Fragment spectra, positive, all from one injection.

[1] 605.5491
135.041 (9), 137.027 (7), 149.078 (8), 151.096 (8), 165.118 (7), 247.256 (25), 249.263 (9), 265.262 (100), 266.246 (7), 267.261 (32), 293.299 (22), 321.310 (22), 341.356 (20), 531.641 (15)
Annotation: Ion formula C39H73O4+; adduct and structure open. A better scan would help confirm this. Much of the strong signal is not assigned to this ion. RT 72.5 min.

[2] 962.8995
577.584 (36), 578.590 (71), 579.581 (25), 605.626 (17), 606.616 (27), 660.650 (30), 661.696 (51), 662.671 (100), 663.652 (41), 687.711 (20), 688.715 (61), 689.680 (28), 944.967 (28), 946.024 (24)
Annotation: Ion formula C61H118NO6+; adduct and structure open. The selected precursor is its M+2 isotope peak. RT 73.1 min.

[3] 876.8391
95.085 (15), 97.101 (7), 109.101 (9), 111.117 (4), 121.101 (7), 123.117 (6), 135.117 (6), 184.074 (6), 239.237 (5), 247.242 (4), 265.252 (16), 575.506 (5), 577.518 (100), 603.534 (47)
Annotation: Fragments with one fitting formula: 135.117 C10H15+, 123.117 C9H15+, 121.101 C9H13+, 109.101 C8H13+, 97.101 C7H13+, 95.085 C7H11+. RT 72.7 min.

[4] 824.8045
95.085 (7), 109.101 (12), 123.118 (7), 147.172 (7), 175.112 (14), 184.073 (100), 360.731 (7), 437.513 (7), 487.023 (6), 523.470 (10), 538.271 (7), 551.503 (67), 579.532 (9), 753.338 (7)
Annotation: Fragments with one fitting formula: 109.101 C8H13+, 95.085 C7H11+. RT 72.8 min.

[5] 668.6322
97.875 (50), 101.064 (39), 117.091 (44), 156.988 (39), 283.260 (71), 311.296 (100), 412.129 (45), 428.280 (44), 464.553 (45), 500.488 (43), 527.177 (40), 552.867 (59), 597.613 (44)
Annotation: Ion formula probably C45H82NO2+. RT 73.2 min.

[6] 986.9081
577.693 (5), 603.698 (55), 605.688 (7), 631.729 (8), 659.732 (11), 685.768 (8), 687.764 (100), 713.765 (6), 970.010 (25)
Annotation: Ion formula C63H120NO6+; adduct and structure open. A better scan would help confirm this. RT 73.1 min.

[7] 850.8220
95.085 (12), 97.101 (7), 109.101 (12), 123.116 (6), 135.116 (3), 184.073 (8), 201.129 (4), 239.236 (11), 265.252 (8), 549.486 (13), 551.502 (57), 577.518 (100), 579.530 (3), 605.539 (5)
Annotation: Ion formula probably C54H108NO5+. A better scan would help confirm this. RT 72.7 min.

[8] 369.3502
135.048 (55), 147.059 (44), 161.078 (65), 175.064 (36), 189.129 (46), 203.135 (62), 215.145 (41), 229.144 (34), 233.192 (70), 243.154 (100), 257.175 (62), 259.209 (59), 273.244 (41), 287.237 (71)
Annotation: Ion formula C27H45+; adduct and structure open. A better scan would help confirm this. Much of the strong signal is not assigned to this ion. RT 73.1 min.

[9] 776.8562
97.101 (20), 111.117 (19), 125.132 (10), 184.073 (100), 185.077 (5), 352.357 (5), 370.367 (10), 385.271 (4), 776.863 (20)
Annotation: Fragments with one fitting formula: 125.132 C9H17+, 111.117 C8H15+, 97.101 C7H13+. RT 72.8 min.

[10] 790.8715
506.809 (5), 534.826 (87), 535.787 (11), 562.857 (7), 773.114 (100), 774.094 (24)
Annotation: Ion formula probably C54H112NO+. A better scan would help confirm this. RT 72.6 min.

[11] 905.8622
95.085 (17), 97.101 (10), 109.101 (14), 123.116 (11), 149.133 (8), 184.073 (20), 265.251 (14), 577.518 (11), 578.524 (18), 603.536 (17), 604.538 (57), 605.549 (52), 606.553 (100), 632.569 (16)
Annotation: Ion formula probably C57H113N2O5+. A better scan would help confirm this. RT 73.0 min.

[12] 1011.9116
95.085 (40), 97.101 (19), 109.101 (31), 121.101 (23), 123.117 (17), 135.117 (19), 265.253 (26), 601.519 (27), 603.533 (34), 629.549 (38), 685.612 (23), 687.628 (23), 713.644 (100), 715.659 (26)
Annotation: Ion formula probably C65H120NO6+. RT 73.2 min.

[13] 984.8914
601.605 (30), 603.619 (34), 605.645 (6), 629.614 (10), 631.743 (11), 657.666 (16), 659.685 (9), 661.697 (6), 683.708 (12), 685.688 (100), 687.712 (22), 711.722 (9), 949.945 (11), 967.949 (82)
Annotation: Ion formula probably C63H118NO6+. RT 72.6 min.

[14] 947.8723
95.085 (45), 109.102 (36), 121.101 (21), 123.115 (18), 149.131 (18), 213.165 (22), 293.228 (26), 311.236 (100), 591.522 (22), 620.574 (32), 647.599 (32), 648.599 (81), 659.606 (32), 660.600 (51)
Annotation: Ion formula probably C59H115N2O6+. Another ion of the same compound would help confirm this. Estimated probability 0.81. RT 72.6 min.

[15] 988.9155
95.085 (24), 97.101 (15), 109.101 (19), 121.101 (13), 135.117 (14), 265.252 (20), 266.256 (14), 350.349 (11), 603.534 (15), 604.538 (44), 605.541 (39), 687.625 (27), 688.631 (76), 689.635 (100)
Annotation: Ion formula probably C63H120NO6+. The selected precursor is its M+2 isotope peak. RT 73.1 min.

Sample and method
Species: Homo sapiens
Instrument: LTQ Orbitrap Velos
Material: Calu-3 2B4 cells
Method: lipidomics, positive mode
Treatment: mock infection
Time: 7 hours
Study: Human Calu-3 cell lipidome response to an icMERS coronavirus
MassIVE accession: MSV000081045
